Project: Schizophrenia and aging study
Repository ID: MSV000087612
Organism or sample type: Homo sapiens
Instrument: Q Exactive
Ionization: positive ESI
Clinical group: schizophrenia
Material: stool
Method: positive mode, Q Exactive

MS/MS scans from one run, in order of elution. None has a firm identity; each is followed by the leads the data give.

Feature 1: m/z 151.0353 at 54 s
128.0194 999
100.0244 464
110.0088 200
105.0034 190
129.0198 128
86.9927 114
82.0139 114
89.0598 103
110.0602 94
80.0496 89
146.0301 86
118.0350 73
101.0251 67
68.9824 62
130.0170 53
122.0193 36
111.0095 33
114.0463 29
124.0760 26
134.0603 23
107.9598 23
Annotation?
Probably not a sample metabolite as such: magnesium adduct ion, MgC5H7N2O2+.

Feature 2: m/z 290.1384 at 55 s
290.1385 999 precursor
275.1148 414 C15H17NO4+•
81.0336 311 C5H5O+
122.0714 76
276.1181 64
72.0811 50 C4H10N+
248.9007 44
152.0707 44 C8H10NO2+ (C8H10O2 lost)
84.9597 42
124.0875 38
282.0117 36
56.9824 31
60.9970 27
What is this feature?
Ion C16H20NO4+, likely [M+H]+ of C16H19NO4; structure open. A better scan would help confirm this.
Possible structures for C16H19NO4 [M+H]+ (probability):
  COc1cc(C(C)=O)ccc1OCCNCc1ccco1, p=11%
  something else, p=89%

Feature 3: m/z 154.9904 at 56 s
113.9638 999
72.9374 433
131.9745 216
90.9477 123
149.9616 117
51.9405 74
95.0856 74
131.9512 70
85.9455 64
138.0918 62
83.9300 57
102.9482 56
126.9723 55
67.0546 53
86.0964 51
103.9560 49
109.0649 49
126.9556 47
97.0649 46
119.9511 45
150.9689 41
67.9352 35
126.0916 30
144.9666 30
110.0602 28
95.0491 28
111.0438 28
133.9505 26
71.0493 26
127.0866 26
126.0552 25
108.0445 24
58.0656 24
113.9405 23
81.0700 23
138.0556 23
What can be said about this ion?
Likely inorganic or metal-containing ion.

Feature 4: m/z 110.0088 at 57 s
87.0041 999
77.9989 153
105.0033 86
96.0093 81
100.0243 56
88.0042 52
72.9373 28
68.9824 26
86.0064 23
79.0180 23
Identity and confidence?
Probably not a sample metabolite as such: magnesium adduct ion, MgC3H4NO2+.

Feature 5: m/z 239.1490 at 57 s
89.0597 999 C4H9O2+ (piece *CCOCCO)
133.0861 401 C6H13O3+ (piece *CCOCCOCCO)
239.1487 60 precursor
90.0630 52
193.1339 42
195.1496 40
177.1122 36
107.0703 32
99.0440 26
195.1230 23
151.0964 21
Best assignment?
Likely pentaethylene glycol, OCCOCCOCCOCCOCCO (C10H22O6, [M+H]+). Likely class: Organooxygen compounds.
Possible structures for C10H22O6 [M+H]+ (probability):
  pentaethylene glycol, OCCOCCOCCOCCOCCO, p=83%
  something else, p=17%

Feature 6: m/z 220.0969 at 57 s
220.0968 999 precursor
90.9767 157
100.0756 63 C5H10NO+ (C7H4O2 lost)
120.0809 38 C8H10N+ (C4H4O3 lost)
134.0602 24 C8H8NO+ (C4H6O2 lost)
178.0504 22 C9H8NO3+ (C3H6 lost)
174.9857 20
115.0391 19 C5H7O3+ (C7H7N lost)
81.0700 16 C6H9+ (C6H5NO3 lost)
83.0492 16 C5H7O+ (C7H7NO2 lost)
174.1127 15
97.0648 14 C6H9O+ (C6H5NO2 lost)
160.0976 14
55.0545 13 C4H7+ (C8H7NO3 lost)
101.0598 13 C5H9O2+ (C7H5NO lost)
70.0243 11
Annotation?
Ion formula C12H14NO3+; adduct and structure open. A better scan would help confirm this.

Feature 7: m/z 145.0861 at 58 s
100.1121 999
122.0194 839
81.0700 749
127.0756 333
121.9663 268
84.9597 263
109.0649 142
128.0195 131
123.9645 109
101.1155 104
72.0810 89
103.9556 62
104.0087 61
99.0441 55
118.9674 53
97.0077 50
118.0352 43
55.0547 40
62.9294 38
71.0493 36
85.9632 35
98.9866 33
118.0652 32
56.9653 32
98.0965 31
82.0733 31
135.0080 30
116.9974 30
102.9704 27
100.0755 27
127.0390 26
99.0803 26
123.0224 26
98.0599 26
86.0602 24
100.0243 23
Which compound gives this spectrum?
Ion C7H13O3+, likely [M+H]+ of C7H12O3; structure open. Much of the strong signal is not assigned to this ion.

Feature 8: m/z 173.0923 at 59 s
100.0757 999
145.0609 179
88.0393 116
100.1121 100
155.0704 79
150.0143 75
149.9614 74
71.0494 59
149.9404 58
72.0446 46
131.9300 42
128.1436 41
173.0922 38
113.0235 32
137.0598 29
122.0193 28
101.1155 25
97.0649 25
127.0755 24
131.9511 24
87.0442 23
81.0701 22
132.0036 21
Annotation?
Losses from the precursor: C2H4 to 145.0609. Fragments with one fitting formula: 145.0609 C5H9N2O3+, 100.0757 C5H10NO+, 88.0393 C3H6NO2+, 71.0494 C4H7O+. Tentative formulas, best first: C7H13N2O3+ (54% of fragment height).

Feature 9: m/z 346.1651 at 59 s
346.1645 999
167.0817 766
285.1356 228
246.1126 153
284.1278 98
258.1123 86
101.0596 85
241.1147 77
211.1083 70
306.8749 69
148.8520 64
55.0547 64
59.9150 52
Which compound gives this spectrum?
Fragments with one fitting formula: 167.0817 C8H11N2O2+, 101.0596 C5H9O2+, 55.0547 C4H7+.

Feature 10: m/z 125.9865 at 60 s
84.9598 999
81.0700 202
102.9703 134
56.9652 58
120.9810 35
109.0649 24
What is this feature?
Probably not a sample metabolite as such: calcium adduct ion, CaC3H4NO2+.

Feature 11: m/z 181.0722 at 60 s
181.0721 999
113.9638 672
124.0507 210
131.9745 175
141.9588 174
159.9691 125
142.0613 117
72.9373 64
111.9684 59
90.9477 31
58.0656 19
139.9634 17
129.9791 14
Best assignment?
Ion formula C7H9N4O2+; adduct and structure open.

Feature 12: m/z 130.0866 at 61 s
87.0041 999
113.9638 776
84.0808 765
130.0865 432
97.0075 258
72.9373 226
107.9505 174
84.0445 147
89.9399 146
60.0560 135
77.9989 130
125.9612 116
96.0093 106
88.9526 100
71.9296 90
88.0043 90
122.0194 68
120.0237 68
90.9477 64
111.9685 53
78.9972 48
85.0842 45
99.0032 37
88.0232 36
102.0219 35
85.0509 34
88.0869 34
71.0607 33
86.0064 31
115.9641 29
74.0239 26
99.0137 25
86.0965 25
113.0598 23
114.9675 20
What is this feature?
Ion C6H12NO2+, likely [M+H]+ of C6H11NO2; structure open. Much of the strong signal is not assigned to this ion.

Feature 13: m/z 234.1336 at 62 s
86.0601 999 C4H8NO+ (C6H12O4 lost)
218.0924 695
104.0705 454 C4H10NO2+ (C6H10O3 lost)
234.1339 286 precursor
190.0977 227
130.0501 145 C5H8NO3+ (C5H12O2 lost)
87.0441 140 C4H7O2+ (C6H13NO3 lost)
109.0762 126
117.9100 96
216.1234 94 C10H18NO4+ (H2O lost)
179.1075 91
139.0758 88 C8H11O2+ (C2H9NO3 lost)
95.0494 83 C6H7O+ (C4H13NO4 lost)
122.8296 81
96.1073 78
Which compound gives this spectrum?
Tentatively Hopantenic acid, CC(C)(CO)C(O)C(=O)NCCCC(=O)O or a related isomer (C10H19NO5, [M+H]+). Likely class: Carboxylic acids and derivatives.
Possible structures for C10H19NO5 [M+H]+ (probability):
  Hopantenic acid, CC(C)(CO)C(O)C(=O)NCCCC(=O)O, p=39%
  something else, p=61%

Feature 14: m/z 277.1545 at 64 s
277.1544 999 precursor
114.0552 382 C5H8NO2+ (C10H13NO lost)
122.0713 262
116.0706 217 C5H10NO2+ (C10H11NO lost)
70.0654 214 C4H8N+
80.0496 137 C5H6N+ (C10H15NO3 lost)
80.9479 130
253.8808 114
213.9230 96
123.0793 90
149.0233 74 C8H5O3+ (C7H16N2 lost)
129.0662 56 C5H9N2O2+ (C10H12O lost)
162.0997 53
184.1443 51
110.0600 51 C6H8NO+ (C9H13NO2 lost)
197.8914 50
83.0493 48 C5H7O+ (C10H14N2O2 lost)
212.1797 45
90.9767 44
152.1075 43 C9H14NO+ (C6H7NO2 lost)
113.9141 39
86.0600 37 C4H8NO+ (C11H13NO2 lost)
82.0197 37
What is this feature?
Tentative composition C15H21N2O3+.

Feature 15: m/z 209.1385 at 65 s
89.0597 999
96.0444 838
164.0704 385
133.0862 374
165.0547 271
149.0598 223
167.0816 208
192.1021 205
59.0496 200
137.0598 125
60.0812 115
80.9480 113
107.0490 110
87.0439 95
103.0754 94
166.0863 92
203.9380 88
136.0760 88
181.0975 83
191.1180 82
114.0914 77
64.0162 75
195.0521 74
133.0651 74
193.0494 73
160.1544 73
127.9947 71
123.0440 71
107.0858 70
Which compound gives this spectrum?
Fragments with one fitting formula: 136.0760 C8H10NO+, 133.0862 C6H13O3+, 114.0914 C6H12NO+, 103.0754 C5H11O2+, 96.0444 C5H6NO+, 89.0597 C4H9O2+, 60.0812 C3H10N+, 59.0496 C3H7O+.
